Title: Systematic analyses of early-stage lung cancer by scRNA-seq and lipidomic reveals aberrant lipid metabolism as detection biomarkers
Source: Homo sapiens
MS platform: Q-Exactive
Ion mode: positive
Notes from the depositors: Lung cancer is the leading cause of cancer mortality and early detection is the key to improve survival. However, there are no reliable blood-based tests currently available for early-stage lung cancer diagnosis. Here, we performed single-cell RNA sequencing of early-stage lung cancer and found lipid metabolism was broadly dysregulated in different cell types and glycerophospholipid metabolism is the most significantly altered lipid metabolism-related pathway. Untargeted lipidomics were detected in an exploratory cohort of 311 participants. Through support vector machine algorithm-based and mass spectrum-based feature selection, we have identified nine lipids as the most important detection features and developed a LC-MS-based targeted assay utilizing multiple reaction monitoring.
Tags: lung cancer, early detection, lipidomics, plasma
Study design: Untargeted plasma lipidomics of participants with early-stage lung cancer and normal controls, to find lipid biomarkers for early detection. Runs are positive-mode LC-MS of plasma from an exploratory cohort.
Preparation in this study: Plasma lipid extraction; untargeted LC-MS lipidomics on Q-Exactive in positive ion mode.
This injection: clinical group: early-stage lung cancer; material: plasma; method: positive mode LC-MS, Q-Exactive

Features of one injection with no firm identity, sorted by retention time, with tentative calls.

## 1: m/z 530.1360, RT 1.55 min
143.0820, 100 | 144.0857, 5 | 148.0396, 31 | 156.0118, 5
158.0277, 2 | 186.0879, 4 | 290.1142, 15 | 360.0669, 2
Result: [M+H]+ of C23H23N5O8S; a weak lead is CCN1CCN(C(=O)NC(C(=O)NC2C(=O)N3C4=C(COC4=O)CSC23)c2ccc(O)cc2)C(=O)C1=O or something close to it. Class: Carboxylic acids and derivatives. Estimated probability 0.59.
Chance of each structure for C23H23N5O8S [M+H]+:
CCN1CCN(C(=O)NC(C(=O)NC2C(=O)N3C4=C(COC4=O)CSC23)c2ccc(O)cc2)C(=O)C1=O: 59%
none of these: 41%
Annotated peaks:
m/z 186.0879 C7H12N3O3+
m/z 156.0118 C6H6NO2S+
m/z 148.0396 C8H6NO2+
m/z 143.0820 C6H11N2O2+

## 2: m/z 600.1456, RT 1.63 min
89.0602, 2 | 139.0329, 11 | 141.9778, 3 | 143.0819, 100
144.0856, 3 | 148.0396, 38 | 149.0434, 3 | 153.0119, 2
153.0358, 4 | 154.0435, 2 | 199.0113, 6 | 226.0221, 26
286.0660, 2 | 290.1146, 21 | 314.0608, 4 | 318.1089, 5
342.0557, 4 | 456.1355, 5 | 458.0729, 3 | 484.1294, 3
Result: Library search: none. No confident formula.

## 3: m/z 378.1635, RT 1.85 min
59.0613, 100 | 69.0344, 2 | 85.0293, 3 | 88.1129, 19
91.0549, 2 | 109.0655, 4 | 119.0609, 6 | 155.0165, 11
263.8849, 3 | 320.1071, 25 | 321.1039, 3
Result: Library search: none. No confident formula. By mass alone: 88.1129 C5H14N+, 59.0613 C2H7N2+.

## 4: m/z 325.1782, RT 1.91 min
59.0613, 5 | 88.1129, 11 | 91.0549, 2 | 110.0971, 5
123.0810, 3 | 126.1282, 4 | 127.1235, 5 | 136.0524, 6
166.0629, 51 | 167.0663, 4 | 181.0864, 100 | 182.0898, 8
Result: Likely formula C16H24N2O5 ([M+H]+, ion C16H25N2O5+). Estimated probability 0.82.
Annotated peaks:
m/z 181.0864 C10H13O3+
m/z 127.1235 C7H15N2+
m/z 126.1282 C8H16N+
m/z 110.0971 C7H12N+
m/z 88.1129 C5H14N+
m/z 59.0613 C2H7N2+

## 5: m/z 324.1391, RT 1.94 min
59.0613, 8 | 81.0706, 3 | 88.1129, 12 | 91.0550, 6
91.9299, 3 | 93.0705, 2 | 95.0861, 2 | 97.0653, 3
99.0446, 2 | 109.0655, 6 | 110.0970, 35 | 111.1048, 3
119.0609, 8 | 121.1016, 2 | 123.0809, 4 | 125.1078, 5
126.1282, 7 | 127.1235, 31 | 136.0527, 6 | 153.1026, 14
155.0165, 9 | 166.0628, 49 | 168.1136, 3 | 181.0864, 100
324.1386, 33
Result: [M+H]+ of C15H21N3O3S; probably Gliclazide, Cc1ccc(S(=O)(=O)NC(=O)NN2CC3CCCC3C2)cc1 or a near isomer. Estimated probability 0.79.
Chance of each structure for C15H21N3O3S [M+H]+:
Gliclazide, Cc1ccc(S(=O)(=O)NC(=O)NN2CC3CCCC3C2)cc1: 48%
none of these: 52%
Annotated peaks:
m/z 324.1386 precursor
m/z 181.0864 C10H13O3+
m/z 166.0628 C7H8N3O2+
m/z 155.0165 C7H7O2S+
m/z 153.1026 C8H13N2O+
m/z 127.1235 C7H15N2+
m/z 126.1282 C8H16N+
m/z 125.1078 C7H13N2+
m/z 119.0609 C7H7N2+
m/z 110.0970 C7H12N+
m/z 109.0655 C7H9O+
m/z 91.0550 C7H7+
m/z 88.1129 C5H14N+
m/z 59.0613 C2H7N2+

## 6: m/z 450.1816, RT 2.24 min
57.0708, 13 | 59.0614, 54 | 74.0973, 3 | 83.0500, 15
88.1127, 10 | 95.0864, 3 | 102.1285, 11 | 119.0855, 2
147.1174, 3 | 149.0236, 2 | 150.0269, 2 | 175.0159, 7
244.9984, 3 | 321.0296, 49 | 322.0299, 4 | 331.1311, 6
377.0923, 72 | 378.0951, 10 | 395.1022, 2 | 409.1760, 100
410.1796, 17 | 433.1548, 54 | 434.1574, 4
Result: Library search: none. No confident formula. Losses from the precursor: NH3 to 433.1548. By mass alone: 102.1285 C6H16N+, 88.1127 C5H14N+, 59.0614 C2H7N2+, 57.0708 C4H9+.

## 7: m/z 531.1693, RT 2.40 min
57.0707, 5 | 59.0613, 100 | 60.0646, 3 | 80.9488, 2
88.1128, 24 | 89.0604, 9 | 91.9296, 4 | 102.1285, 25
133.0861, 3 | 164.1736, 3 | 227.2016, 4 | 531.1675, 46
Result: Ion formula probably C22H38KO8P2+. This ion alone may not settle the call. Some main peaks are unassigned, so the spectrum may be mixed.

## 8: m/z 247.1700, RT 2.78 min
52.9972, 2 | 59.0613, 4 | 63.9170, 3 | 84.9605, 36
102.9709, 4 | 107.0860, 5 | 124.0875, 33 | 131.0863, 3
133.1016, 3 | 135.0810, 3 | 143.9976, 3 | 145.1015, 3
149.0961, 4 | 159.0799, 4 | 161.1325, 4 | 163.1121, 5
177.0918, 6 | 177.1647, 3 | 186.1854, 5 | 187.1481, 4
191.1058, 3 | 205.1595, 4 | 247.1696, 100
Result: Ion formula C16H23O2+; adduct and structure open. This scan alone may not settle the call.
